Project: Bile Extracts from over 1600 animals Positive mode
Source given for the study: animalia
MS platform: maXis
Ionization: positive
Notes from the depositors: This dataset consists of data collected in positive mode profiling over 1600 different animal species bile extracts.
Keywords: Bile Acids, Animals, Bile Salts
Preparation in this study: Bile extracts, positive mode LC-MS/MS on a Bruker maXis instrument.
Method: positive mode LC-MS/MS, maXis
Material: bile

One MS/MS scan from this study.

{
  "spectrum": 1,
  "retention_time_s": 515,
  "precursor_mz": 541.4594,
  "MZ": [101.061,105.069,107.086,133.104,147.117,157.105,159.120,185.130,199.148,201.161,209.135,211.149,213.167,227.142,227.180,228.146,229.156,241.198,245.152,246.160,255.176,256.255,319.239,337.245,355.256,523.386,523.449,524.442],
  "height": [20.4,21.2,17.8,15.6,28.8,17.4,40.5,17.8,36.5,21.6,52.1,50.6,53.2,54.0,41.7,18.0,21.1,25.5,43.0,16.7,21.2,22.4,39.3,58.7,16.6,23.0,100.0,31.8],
  "annotation": ["C5H9O2+","C8H9+","C8H11+","","C11H15+","","","","C15H19+","","C16H17+","C16H19+","C16H21+","C16H19O+","C17H23+","","","C18H25+","","","C18H23O+","","","","","","C36H59O2+ (loss of H2O)",""]
}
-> Tentative composition C36H61O3+. This ion alone may not settle the call. Estimated probability 0.83.
